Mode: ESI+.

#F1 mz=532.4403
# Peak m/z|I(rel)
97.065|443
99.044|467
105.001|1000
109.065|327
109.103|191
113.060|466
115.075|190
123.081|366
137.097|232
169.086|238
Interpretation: Candidate ion formulas, none certain: C30H62NO4S+, score 0.81. Top candidate: [M+H]+ of C30H61NO4S. Under C30H62NO4S+: fragment formulas: 169.086 C9H13O3+, 137.097 C9H13O+, 123.081 C8H11O+, 115.075 C6H11O2+, 113.060 C6H9O2+, 109.103 C8H13+, 109.065 C7H9O+, 105.001 C3H5O2S+, 99.044 C5H7O2+, 97.065 C6H9O+. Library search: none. Retention time: 21.3 min.

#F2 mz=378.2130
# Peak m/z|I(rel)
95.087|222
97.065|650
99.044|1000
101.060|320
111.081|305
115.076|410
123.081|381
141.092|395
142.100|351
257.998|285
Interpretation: Tentative composition C17H32NO8+. This spectrum alone may not be enough to confirm it. Retention time: 21.3 min.
Fragment ions: 141.092: C8H13O2+ | 123.081: C8H11O+ | 115.076: C6H11O2+ | 111.081: C7H11O+ | 101.060: C5H9O2+ | 99.044: C5H7O2+ | 97.065: C6H9O+ | 95.087: C7H11+

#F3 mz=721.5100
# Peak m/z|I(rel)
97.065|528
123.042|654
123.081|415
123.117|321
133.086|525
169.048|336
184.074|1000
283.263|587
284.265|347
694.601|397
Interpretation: By mass alone: 123.117 C9H15+. No formula scored well. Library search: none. Retention time: 21.4 min.

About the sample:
Instrument: LTQ Velos ETD
This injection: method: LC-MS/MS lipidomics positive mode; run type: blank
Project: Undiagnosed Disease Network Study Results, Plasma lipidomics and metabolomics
